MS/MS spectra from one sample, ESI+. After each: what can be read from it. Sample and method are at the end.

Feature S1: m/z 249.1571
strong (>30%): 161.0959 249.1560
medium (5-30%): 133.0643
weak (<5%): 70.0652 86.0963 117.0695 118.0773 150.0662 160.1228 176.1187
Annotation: Small ions: 86.0963 C5H12N+, 70.0652 C4H8N+. Tentative formulas, best first: C12H22N2NaO2+, score 0.15. Observed at 2.8 min. Collision energy 40.

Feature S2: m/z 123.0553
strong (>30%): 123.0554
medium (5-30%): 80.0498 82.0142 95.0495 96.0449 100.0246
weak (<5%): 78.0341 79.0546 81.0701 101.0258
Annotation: Tentatively Nicotinamide, NC(=O)c1cccnc1 (C6H6N2O, [M+H]+). The spectrum may be mixed. Observed at 2.8 min. Collision energy 40.

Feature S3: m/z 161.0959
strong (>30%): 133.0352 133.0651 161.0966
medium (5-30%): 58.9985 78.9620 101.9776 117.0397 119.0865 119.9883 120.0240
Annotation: Ion C11H13O+, likely [M+H]+ of C11H12O; structure open. Observed at 2.8 min. Collision energy 40.

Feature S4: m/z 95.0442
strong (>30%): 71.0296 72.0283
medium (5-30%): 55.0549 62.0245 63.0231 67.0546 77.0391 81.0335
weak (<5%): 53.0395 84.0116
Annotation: Unknown. The spectrum may be mixed. Observed at 2.8 min. Collision energy 40.

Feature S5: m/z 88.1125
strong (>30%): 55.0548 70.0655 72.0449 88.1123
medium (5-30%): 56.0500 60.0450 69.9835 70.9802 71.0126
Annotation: No confident match or formula. The spectrum may be mixed. Observed at 2.8 min. Collision energy 40.

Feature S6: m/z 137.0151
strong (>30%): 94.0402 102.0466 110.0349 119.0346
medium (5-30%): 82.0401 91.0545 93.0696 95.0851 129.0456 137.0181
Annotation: The ion is C8H6Cl+. This ion alone may not settle the call. The spectrum may be mixed. Observed at 2.8 min. Collision energy 40.

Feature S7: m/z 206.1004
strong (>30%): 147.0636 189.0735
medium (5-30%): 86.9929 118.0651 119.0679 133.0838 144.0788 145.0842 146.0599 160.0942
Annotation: The ion is C11H13N2O2+. What was isolated is the M+1 isotope of that ion. Observed at 2.8 min. Collision energy 40.

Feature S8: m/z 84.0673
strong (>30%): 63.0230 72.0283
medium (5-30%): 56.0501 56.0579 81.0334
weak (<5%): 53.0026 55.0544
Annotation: Small ions: 56.0501 C3H6N+. The spectrum may be mixed. Observed at 2.8 min. Collision energy 40.

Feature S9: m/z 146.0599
strong (>30%): 118.0651 [C8H8N+ (CO lost)] 146.0592 [C9H8NO+ precursor]
medium (5-30%): 68.9829 86.0965 86.9930 91.0549 [C7H7+ (C2HNO lost)] 105.0029 119.0511 119.0687 119.0859
Annotation: The ion is C9H8NO+. This scan alone may not settle the call. Estimated probability 0.98. Observed at 2.8 min. Collision energy 40.

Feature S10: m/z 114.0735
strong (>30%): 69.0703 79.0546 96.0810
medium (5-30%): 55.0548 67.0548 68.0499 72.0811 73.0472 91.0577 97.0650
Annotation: Unassigned. The spectrum may be mixed. Observed at 2.8 min. Collision energy 40.

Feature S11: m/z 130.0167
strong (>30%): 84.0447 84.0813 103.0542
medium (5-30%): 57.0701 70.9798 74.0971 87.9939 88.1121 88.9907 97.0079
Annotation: Not annotated. The spectrum may be mixed. Observed at 2.8 min. Collision energy 40.

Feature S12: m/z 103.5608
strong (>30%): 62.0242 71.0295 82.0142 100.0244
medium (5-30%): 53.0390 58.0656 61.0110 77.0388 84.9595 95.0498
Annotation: Unknown. The spectrum may be mixed. Observed at 2.8 min. Collision energy 40.

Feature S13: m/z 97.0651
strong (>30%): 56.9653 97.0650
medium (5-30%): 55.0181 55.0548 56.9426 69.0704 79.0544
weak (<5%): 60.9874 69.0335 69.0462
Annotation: Ion formula probably C6H9O+. Observed at 2.8 min. Collision energy 40.

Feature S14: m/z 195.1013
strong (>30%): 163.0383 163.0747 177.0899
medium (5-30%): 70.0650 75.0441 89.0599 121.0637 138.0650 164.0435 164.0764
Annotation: Ion formula probably C11H15O3+. This spectrum alone may not be enough to confirm it. Observed at 2.8 min. Collision energy 40.

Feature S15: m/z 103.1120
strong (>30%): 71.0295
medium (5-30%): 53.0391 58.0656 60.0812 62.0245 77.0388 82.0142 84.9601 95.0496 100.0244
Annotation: Small ions: 60.0812 C3H10N+, 58.0656 C3H8N+. Observed at 2.8 min. Collision energy 40.

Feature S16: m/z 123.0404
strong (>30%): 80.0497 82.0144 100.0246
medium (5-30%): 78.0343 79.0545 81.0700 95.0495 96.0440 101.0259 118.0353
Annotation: Probably not a sample metabolite as such: magnesium adduct ion, MgC4H7N2O+. Estimated probability 0.75. Observed at 2.8 min. Collision energy 40.

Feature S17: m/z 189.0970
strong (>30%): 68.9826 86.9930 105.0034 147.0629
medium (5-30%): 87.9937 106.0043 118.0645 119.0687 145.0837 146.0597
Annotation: Probably not a sample metabolite as such: magnesium adduct ion, MgC8H16NONa+. Estimated probability 0.62. Observed at 2.9 min. Collision energy 40.

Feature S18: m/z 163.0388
strong (>30%): 163.0390 [C9H7O3+ precursor]
medium (5-30%): 77.0391 [C6H5+ (C3H2O3 lost)] 84.9597 95.0491 121.0649 133.0284 [C8H5O2+ (CH2O lost)] 135.0442 [C8H7O2+ (CO lost)] 145.0345
weak (<5%): 53.0392 79.0547 [C6H7+ (C3O3 lost)]
Annotation: Ion C9H7O3+, likely [M+H]+ of C9H6O3; structure open. Estimated probability 0.75. Observed at 2.9 min. Collision energy 40.
Candidates, with the chance of each: 4-Methylphthalic anhydride, Cc1ccc2c(c1)C(=O)OC2=O as [M+H]+: 9%; 3-Methylphthalic anhydride, Cc1cccc2c1C(=O)OC2=O as [M+H]+: 4%; 3-hydroxy-4-methoxy-3H-2-benzofuran-1-one, COc1cccc2c1C(O)OC2=O as [M+H-H2O]+: 4%; not listed: 83%

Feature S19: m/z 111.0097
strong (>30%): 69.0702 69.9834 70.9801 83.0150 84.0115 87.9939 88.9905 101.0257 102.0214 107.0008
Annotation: Neutral losses: CO to 83.0150. The spectrum may be mixed. Observed at 2.9 min. Collision energy 40.

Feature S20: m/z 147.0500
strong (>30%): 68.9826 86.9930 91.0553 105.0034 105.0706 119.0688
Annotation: Probably not a sample metabolite as such: magnesium adduct ion, MgC4H11O4+. Estimated probability 0.61. Observed at 2.9 min. Collision energy 40.

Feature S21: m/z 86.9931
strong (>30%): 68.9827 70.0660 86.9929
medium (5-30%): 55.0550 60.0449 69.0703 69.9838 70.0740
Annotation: Neutral losses: H2O to 68.9827. Observed at 2.9 min. Collision energy 40.

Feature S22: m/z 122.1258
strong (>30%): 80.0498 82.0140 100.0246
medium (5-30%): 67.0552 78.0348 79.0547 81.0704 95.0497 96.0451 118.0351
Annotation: Unassigned. Observed at 2.9 min. Collision energy 40.

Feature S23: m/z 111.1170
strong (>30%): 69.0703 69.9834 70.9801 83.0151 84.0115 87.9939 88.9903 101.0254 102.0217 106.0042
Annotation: Neutral losses: C3H6 to 69.0703. Small ions: 69.0703 C5H9+. The spectrum may be mixed. Observed at 2.9 min. Collision energy 40.

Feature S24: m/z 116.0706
strong (>30%): 70.0656 [C4H8N+ pyrrolinium (proline/pyrrolidine immonium)]
medium (5-30%): 72.0444 [C3H6NO+ (C2H4O lost)] 74.0970 74.9379 75.0266 75.0442 [C3H7O2+ (C2H3N lost)] 90.0465 93.0549 116.0713 [C5H10NO2+ precursor]
weak (<5%): 81.0608
Annotation: [M+H]+ of C5H9NO2, probably Proline, O=C(O)C1CCCN1. Class: Carboxylic acids and derivatives. Estimated probability 0.77. Observed at 2.9 min. Collision energy 40.
Candidates for C5H9NO2 [M+H]+, with the chance of each: Proline, O=C(O)C1CCCN1: 77%; 2-(prop-1-enylamino)acetic acid, CC=CNCC(=O)O: 3%; not listed: 20%

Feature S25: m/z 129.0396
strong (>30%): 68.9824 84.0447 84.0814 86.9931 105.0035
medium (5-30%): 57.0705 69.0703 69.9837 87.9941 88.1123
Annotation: Probably not a sample metabolite as such: magnesium adduct ion, MgC4H9O3+. Estimated probability 0.75. The spectrum may be mixed. Observed at 2.9 min. Collision energy 40.

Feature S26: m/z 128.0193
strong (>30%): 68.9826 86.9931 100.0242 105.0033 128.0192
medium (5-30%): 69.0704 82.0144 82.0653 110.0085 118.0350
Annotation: Probably not a sample metabolite as such: magnesium adduct ion, MgC3H6NO3+. Estimated probability 0.82. Observed at 2.9 min. Collision energy 40.

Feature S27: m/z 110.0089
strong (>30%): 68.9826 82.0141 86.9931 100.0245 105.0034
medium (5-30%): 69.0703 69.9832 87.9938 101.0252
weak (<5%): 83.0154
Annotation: Probably not a sample metabolite as such: magnesium adduct ion, MgC3H4NO2+. Estimated probability 0.88. Observed at 2.9 min. Collision energy 40.

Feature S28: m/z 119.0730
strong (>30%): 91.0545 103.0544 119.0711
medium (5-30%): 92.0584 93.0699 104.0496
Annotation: Small ions: 104.0496 C7H6N+, 103.0544 C8H7+, 91.0545 C7H7+. Often a marker: 91.0545 (benzyl or tropylium); isomers are possible. Observed at 2.9 min. Collision energy 40.

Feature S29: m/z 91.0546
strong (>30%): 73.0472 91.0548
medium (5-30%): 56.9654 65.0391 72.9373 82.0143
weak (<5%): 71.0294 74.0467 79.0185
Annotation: Reads as siloxane background ion. Estimated probability 0.95. The spectrum may be mixed. Observed at 2.9 min. Collision energy 40.

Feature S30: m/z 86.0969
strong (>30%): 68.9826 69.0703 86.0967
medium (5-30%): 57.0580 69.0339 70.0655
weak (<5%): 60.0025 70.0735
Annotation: Ion C5H12N+, likely [M+H]+ of C5H11N; structure open. Observed at 2.9 min. Collision energy 40.

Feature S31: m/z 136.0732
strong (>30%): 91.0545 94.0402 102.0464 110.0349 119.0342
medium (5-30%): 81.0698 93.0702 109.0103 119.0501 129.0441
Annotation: Small ions: 94.0402 C4H4N3+, 81.0698 C6H9+. Observed at 2.9 min. Collision energy 40.

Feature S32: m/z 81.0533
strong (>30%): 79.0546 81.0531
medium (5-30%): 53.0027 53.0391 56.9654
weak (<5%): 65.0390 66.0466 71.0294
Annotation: No confident match or formula. The spectrum may be mixed. Observed at 2.9 min. Collision energy 40.

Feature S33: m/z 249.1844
strong (>30%): 161.0956 [C11H13O+ (C5H12O lost)]
medium (5-30%): 70.0650 86.0961 117.0698 [C9H9+] 118.0771 [C9H10+•] 133.0641 [C9H9O+] 150.0672 [C9H10O2+•] 162.0979 176.1181
Annotation: Ion C16H25O2+, likely [M+H]+ of C16H24O2; structure open. Estimated probability 0.75. The spectrum may be mixed. Observed at 2.9 min. Collision energy 40.

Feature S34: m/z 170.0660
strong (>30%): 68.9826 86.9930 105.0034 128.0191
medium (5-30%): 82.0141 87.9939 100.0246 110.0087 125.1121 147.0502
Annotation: Probably not a sample metabolite as such: magnesium adduct ion, MgC6H12NO3+. Estimated probability 0.86. Observed at 2.9 min. Collision energy 40.

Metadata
Sample origin: Homo sapiens
Mass spectrometer: Thermo Orbitrap Exploris 120
This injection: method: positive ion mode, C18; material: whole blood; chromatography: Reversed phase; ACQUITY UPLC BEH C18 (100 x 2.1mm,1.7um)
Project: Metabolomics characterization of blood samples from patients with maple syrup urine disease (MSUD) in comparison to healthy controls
